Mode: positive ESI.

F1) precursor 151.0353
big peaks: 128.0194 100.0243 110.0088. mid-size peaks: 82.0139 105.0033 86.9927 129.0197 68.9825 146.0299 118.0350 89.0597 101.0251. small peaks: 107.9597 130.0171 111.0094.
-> Probably not a sample metabolite as such: magnesium adduct ion, MgC5H7N2O2+. (p = 0.79). Observed at 5 s.

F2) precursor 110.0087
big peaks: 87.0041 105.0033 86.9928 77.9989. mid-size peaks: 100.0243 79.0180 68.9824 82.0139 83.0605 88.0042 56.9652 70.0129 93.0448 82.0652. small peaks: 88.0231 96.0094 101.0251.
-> Probably not a sample metabolite as such: magnesium adduct ion, MgC3H4NO2+. (p = 0.94). Observed at 31 s.

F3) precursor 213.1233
big peaks: 114.0914 [C6H12NO+] 116.0707 [C5H10NO2+] 72.0810 [C4H10N+] 195.0767. mid-size peaks: 171.1128 [C8H15N2O2+] 70.0654 [C4H8N+] 213.1235 [C10H17N2O3+ precursor] 154.0863 [C8H12NO2+] 115.0947 72.0446 [C3H6NO+].
-> C10H17N2O3+; most likely C10H16N2O3 as [M+H]+. No structure assigned. (p = 0.82). Observed at 33 s.

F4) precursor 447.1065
big peaks: 140.0167 [C6H6NOS+] 182.0814 [C9H12NO3+] 182.0271 [C8H8NO2S+] 208.0429 [C10H10NO2S+] 72.0810 [C4H10N+]. mid-size peaks: 89.1073 [C4H13N2+] 184.0430 [C8H10NO2S+] 90.0550 [C3H8NO2+] 349.0846 [C16H17N2O5S+] 166.0321 [C8H8NOS+] 166.0500 [C8H8NO3+] 108.0445 [C6H6NO+] 393.0748 [C17H17N2O7S+] 254.0480 [C11H12NO4S+] 96.0444 [C5H6NO+] 122.0602 [C7H8NO+] 271.0748 [C11H15N2O4S+] 142.0322 [C6H8NOS+].
-> Tentative composition C17H23N2O10S+. (p = 0.55). Observed at 38 s.

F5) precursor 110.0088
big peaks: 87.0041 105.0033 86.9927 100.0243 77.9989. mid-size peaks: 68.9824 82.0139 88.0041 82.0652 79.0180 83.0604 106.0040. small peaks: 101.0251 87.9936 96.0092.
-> Probably not a sample metabolite as such: magnesium adduct ion, MgC3H4NO2+. (p = 0.96). Observed at 42 s.

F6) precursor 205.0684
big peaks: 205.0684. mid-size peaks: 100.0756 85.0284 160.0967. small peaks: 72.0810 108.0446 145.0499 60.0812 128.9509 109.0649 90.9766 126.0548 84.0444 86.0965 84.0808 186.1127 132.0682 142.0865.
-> Tentative composition C6H14NaO6+. A better scan would help confirm this. Observed at 43 s.

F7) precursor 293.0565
big peaks: 248.0350 [C10H11NNaO3S+] 293.0564 [C11H14N2NaO4S+ precursor] 204.0091 [C8H7NNaO2S+]. mid-size peaks: 68.0497 [C4H6N+] 249.0385 160.0602 [C6H10NO4+]. small peaks: 258.0063 84.0807 [C5H10N+] 173.0744 [C7H13N2OS+].
-> [M+Na]+ of C11H14N2O4S, probably 3-(Cystein-S-yl)paracetamol, CC(=O)Nc1ccc(O)c(SCC(N)C(=O)O)c1. (p = 0.72). Observed at 44 s.
Candidates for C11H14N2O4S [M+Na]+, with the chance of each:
  0.72 3-(Cystein-S-yl)paracetamol, CC(=O)Nc1ccc(O)c(SCC(N)C(=O)O)c1
  0.28 something else

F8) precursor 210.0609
big peaks: 129.0185 [C5H5O4+] 147.0289 [C5H7O5+] 157.0132 [C6H5O5+] 139.0029. mid-size peaks: 86.0965 175.0240 [C6H7O6+] 134.0966 87.0441 [C4H7O2+] 111.0077 [C5H3O3+] 191.1181 192.0657 84.0808 70.0655 130.0219 91.8912. small peaks: 175.0969 141.1026.
-> [M+NH4]+ of C6H8O7, probably Citric acid, O=C(O)CC(O)(CC(=O)O)C(=O)O. Class: Carboxylic acids and derivatives. (p = 0.89). Observed at 45 s.
Candidates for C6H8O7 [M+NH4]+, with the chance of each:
  0.89 Citric acid, O=C(O)CC(O)(CC(=O)O)C(=O)O
  0.11 something else

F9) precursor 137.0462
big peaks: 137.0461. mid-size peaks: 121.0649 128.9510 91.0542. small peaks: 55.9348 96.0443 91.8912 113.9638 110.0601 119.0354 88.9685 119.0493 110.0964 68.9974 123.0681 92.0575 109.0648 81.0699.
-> Tentative composition C5H5N4O+. Observed at 45 s.

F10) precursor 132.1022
big peaks: 86.0965 [C5H12N+]. mid-size peaks: 90.0549 [C3H8NO2+] 114.0915 [C6H12NO+] 87.0998 72.0810 [C4H10N+]. small peaks: 74.0238 [C2H4NO2+].
-> Tentatively Leucine, CC(C)CC(N)C(=O)O or a related isomer (C6H13NO2, [M+H]+). (p = 0.54). Observed at 46 s.
Candidates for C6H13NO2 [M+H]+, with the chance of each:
  0.54 Leucine, CC(C)CC(N)C(=O)O
  0.06 Isoleucine, CCC(C)C(N)C(=O)O
  0.40 something else

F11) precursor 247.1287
big peaks: 86.0965 [C5H12N+] 201.1236 [C9H17N2O3+] 132.1021 [C6H14NO2+] 116.0707 [C5H10NO2+]. mid-size peaks: 88.0393 [C3H6NO2+] 134.0813 [C5H12NO3+] 104.0529 166.0863 [C9H12NO2+] 56.0499 [C3H6N+] 212.0918 [C10H14NO4+] 70.0290 [C3H4NO+] 107.0492 [C7H7O+] 231.0687 203.0229 247.1284 [C10H19N2O5+ precursor] 69.0701 [C5H9+] 68.0497 [C4H6N+] 70.0654 [C4H8N+].
-> Tentatively Asp-Ile, CCC(C)C(NC(=O)C(N)CC(=O)O)C(=O)O or a related isomer (C10H18N2O5, [M+H]+). (p = 0.60). Observed at 53 s.
Candidates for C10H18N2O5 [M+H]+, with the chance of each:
  0.60 Asp-Ile, CCC(C)C(NC(=O)C(N)CC(=O)O)C(=O)O
  0.11 aspartylleucine, CC(C)CC(NC(=O)C(N)CC(=O)O)C(=O)O
  0.29 something else

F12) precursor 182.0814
big peaks: 108.0444 [C6H6NO+] 182.0813 [C9H12NO3+ precursor] 113.9637 136.0759 [C8H10NO+]. mid-size peaks: 69.0337 [C4H5O+] 140.0708 [C7H10NO2+] 165.0546 [C9H9O3+] 123.0441 [C7H7O2+] 141.9587 83.0492 [C5H7O+] 111.0441 [C6H7O2+] 119.0492 [C8H7O+] 147.0441 [C9H7O2+] 129.0547 [C6H9O3+] 109.0478 85.0284 [C4H5O2+] 131.9744. small peaks: 72.9373.
-> C9H12NO3+; most likely C9H11NO3 as [M+H]+. No structure assigned. (p = 0.86). Observed at 54 s.
Candidates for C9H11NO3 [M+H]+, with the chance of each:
  0.48 Tyrosine, NC(Cc1ccc(O)cc1)C(=O)O
  0.05 COC1(O)C=CC(=NC(C)=O)C=C1
  0.04 N-(4-hydroxy-3-methoxyphenyl)acetamide, COc1cc(NC(C)=O)ccc1O
  0.43 something else

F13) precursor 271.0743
big peaks: 140.0166 [C6H6NOS+] 182.0271 [C8H8NO2S+ (piece *Sc1cc(NC(C)=O)ccc1O)] 208.0427 [C10H10NO2S+]. mid-size peaks: 203.0229 166.0321 [C8H8NOS+] 271.0746 [C11H15N2O4S+ precursor] 141.0201 254.0483 [C11H12NO4S+] 225.0692 [C10H13N2O2S+] 183.0308. small peaks: 221.0332 185.0121 174.9003.
-> [M+H]+ of C11H14N2O4S, probably 3-(Cystein-S-yl)paracetamol, CC(=O)Nc1ccc(O)c(SCC(N)C(=O)O)c1. (p = 0.75). Observed at 57 s.
Candidates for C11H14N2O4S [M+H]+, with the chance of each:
  0.75 3-(Cystein-S-yl)paracetamol, CC(=O)Nc1ccc(O)c(SCC(N)C(=O)O)c1
  0.25 something else

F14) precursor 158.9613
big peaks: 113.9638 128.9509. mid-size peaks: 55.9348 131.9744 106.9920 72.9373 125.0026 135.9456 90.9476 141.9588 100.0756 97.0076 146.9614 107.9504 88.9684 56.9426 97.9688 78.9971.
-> Reads as inorganic or metal-containing ion. (p = 0.80). Observed at 57 s.

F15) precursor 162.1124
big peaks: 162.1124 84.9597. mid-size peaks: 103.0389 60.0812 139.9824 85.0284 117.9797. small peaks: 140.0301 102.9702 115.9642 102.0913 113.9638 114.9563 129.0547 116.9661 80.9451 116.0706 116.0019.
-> Composition C7H16NO3+; not identified further. Observed at 59 s.

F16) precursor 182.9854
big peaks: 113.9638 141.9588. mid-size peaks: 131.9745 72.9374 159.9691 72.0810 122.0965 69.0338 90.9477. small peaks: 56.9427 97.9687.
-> Reads as inorganic or metal-containing ion. (p = 0.80). Observed at 70 s.

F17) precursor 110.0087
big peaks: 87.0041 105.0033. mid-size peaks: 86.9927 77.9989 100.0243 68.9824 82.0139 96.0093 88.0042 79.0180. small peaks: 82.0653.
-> Probably not a sample metabolite as such: magnesium adduct ion, MgC3H4NO2+. (p = 0.94). Observed at 70 s.

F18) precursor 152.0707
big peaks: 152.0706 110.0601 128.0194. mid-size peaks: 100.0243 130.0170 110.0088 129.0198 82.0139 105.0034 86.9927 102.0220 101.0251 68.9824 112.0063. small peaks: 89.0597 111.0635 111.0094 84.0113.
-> [M+H]+ of C8H9NO2; best candidate, uncertain: Acetaminophen, CC(=O)Nc1ccc(O)cc1. Observed at 73 s.

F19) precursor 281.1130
big peaks: 120.0809 [C8H10N+] 235.1076 [C12H15N2O3+] 166.0863 [C9H12NO2+] 70.0290 [C3H4NO+]. mid-size peaks: 281.1125 [C13H17N2O5+ precursor] 121.0842 74.0239 [C2H4NO2+] 91.8901 189.1024 [C11H13N2O+] 216.9507. small peaks: 236.1106 167.0897 86.0966 [C5H12N+].
-> [M+H]+ of C13H16N2O5; best candidate, uncertain: beta-aspartyl-phenylalanine, NC(CC(=O)NC(Cc1ccccc1)C(=O)O)C(=O)O. (p = 0.61). Observed at 79 s.
Candidates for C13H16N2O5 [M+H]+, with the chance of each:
  0.61 beta-aspartyl-phenylalanine, NC(CC(=O)NC(Cc1ccccc1)C(=O)O)C(=O)O
  0.05 Asp-Phe, NC(CC(=O)O)C(=O)NC(Cc1ccccc1)C(=O)O
  0.34 something else

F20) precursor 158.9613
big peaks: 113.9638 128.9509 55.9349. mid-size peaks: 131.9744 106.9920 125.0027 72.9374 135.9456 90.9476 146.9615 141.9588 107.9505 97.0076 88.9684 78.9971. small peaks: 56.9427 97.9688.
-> Reads as inorganic or metal-containing ion. (p = 0.80). Observed at 81 s.

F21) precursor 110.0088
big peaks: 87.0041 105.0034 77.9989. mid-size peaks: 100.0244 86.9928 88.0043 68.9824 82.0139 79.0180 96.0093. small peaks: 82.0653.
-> Probably not a sample metabolite as such: magnesium adduct ion, MgC3H4NO2+. (p = 0.94). Observed at 82 s.

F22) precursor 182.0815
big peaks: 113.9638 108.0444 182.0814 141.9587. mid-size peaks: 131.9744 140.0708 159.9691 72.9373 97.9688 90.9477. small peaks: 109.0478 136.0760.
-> C9H12NO3+; most likely C9H11NO3 as [M+H]+. No structure assigned. Much of the strong signal is not assigned to this ion. Observed at 84 s.

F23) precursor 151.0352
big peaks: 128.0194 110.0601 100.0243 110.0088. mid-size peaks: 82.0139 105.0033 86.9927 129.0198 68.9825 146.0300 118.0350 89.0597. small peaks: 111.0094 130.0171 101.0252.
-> Probably not a sample metabolite as such: magnesium adduct ion, MgC5H7N2O2+. A better scan would help confirm this. (p = 0.77). Observed at 86 s.

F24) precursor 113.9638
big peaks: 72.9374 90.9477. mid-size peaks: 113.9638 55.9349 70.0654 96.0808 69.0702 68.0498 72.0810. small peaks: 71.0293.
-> Probably not a sample metabolite as such: iron adduct ion, FeC2H4NO+. (p = 0.97). Observed at 90 s.

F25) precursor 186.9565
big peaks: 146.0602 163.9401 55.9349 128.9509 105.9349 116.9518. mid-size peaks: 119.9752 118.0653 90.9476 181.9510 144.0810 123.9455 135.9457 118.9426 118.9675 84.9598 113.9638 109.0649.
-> Reads as inorganic or metal-containing ion. (p = 0.80). Observed at 90 s.

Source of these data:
Organism: Homo sapiens
Acquired on: Q Exactive
Study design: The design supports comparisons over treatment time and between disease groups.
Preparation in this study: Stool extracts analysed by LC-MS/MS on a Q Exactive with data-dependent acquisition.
Material: feces
Clinical group: Crohn's disease
Time: week 0
Project: Untargeted Metabolomics Samples UCSD
